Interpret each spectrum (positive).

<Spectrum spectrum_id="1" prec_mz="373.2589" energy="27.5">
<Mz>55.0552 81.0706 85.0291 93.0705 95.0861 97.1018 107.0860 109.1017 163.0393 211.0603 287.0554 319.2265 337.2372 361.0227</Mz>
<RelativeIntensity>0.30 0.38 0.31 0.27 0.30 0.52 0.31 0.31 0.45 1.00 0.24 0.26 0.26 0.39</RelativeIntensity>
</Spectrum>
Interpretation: Ion formula probably C20H37O6+.
Peaks:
337.2372: C20H33O4+ loss of 2 H2O
319.2265: C20H31O3+ loss of 3 H2O
163.0393: C9H7O3+
109.1017: C8H13+
107.0860: C8H11+
97.1018: C7H13+
95.0861: C7H11+
93.0705: C7H9+
85.0291: C4H5O2+
81.0706: C6H9+
55.0552: C4H7+

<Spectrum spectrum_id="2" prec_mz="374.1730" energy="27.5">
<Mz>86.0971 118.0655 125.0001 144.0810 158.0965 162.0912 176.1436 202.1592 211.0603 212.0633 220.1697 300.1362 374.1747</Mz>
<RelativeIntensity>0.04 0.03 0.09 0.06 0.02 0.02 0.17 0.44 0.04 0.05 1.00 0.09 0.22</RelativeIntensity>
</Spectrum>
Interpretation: Formula candidates: C17H29NO6P+, score 0.11. Fragments with one fitting formula: 144.0810 C10H10N+.

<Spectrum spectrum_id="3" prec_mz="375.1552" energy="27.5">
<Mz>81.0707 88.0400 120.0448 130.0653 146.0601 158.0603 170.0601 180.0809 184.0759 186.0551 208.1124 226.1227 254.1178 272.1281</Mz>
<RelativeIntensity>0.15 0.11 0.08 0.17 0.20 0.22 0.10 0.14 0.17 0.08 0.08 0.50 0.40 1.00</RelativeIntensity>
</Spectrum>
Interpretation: Ion formula probably C19H23N2O6+.
Peaks:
272.1281: C16H18NO3+
254.1178: C16H16NO2+
226.1227: C15H16NO+
208.1124: C15H14N+
186.0551: C11H8NO2+
184.0759: C12H10NO+
180.0809: C13H10N+
170.0601: C11H8NO+
158.0603: C10H8NO+
146.0601: C9H8NO+
130.0653: C9H8N+
120.0448: C7H6NO+
88.0400: C3H6NO2+
81.0707: C6H9+

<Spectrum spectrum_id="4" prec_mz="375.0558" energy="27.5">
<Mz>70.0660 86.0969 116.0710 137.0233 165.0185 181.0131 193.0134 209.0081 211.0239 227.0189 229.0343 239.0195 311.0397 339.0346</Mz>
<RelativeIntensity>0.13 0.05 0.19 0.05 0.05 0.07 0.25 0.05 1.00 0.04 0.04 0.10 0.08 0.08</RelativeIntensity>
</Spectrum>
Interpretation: Fragments with one fitting formula: 116.0710 C5H10NO2+, 86.0969 C5H12N+.

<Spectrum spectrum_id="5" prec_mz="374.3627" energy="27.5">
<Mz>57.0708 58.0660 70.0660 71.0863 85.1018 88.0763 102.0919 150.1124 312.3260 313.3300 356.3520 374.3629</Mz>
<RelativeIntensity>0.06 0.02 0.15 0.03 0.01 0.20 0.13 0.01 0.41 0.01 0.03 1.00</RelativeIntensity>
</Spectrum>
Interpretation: [M+H]+ of C22H47NO3; a weak lead is 2-[hexadecyl-[2-(2-hydroxyethoxy)ethyl]amino]ethanol, CCCCCCCCCCCCCCCCN(CCO)CCOCCO or something close to it.
Chance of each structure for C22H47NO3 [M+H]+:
2-[hexadecyl-[2-(2-hydroxyethoxy)ethyl]amino]ethanol, CCCCCCCCCCCCCCCCN(CCO)CCOCCO, p=0.62
none of these, p=0.38
Peaks:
374.3629: C22H48NO3+ precursor
356.3520: C22H46NO2+ loss of H2O
312.3260: C20H42NO+ loss of C2H6O2
102.0919: C5H12NO+
88.0763: C4H10NO+
71.0863: C5H11+
70.0660: C4H8N+
57.0708: C4H9+

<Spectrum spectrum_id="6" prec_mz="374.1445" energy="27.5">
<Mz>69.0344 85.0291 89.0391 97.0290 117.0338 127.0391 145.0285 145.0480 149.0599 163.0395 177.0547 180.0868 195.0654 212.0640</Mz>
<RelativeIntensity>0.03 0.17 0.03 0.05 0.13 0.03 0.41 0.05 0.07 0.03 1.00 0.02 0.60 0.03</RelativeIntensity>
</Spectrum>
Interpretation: [M+NH4]+ of C16H20O9; a weak lead is COc1cc(C=CC(=O)O)ccc1OC1OC(CO)C(O)C(O)C1O or something close to it. Class: Organooxygen compounds.
Chance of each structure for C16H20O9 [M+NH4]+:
COc1cc(C=CC(=O)O)ccc1OC1OC(CO)C(O)C(O)C1O, p=0.61
Feruloyl Hexoside, COc1cc(C=CC(=O)OC2OC(CO)C(O)C(O)C2O)ccc1O, p=0.12
none of these, p=0.27
Peaks:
195.0654: C10H11O4+
177.0547: C10H9O3+
149.0599: C9H9O2+
145.0285: C9H5O2+
117.0338: C8H5O+
97.0290: C5H5O2+
85.0291: C4H5O2+

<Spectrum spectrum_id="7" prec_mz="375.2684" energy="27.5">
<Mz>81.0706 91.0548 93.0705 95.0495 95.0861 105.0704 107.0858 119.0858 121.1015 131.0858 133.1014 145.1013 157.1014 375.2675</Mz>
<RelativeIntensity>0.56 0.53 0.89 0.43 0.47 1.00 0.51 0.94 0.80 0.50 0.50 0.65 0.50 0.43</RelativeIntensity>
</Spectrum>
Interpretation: Ion formula probably C27H35O+.
Chance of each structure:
3-hydroxy-10'-apo-alpha-carotenal, CC(C=CC=O)=CC=CC=C(C)C=CC=C(C)C=CC1C(C)=CC(O)CC1(C)C as [M+H-H2O]+, p=0.13
CC(C=CC=O)=CC=CC=C(C)C=CC=C(C)C=CC1C(C)=CC=CC1(C)C as [M+H]+ (in silico), p=0.09
none of these, p=0.78
Peaks:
375.2675: C27H35O+ precursor
157.1014: C12H13+
145.1013: C11H13+
133.1014: C10H13+
131.0858: C10H11+
121.1015: C9H13+
119.0858: C9H11+
107.0858: C8H11+
105.0704: C8H9+
95.0861: C7H11+
95.0495: C6H7O+
93.0705: C7H9+
91.0548: C7H7+
81.0706: C6H9+

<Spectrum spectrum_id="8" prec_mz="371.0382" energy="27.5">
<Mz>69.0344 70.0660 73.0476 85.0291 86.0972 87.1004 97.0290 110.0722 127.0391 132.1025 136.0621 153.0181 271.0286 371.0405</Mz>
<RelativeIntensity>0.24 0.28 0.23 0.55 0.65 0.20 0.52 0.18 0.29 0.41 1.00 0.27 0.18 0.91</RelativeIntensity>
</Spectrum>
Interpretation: Fragments with one fitting formula: 136.0621 C5H6N5+, 132.1025 C6H14NO2+, 127.0391 C6H7O3+, 97.0290 C5H5O2+, 86.0972 C5H12N+, 85.0291 C4H5O2+. Possible markers: 136.0621 (protonated adenine), 86.0972 (leucine or isoleucine immonium).

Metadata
Source given for the study: Pleuropterus multiflorus
MS platform: Q Exactive
Study: Reference metabolome of Pleuropterus multiflorus, several tissues, redundant spectra removed
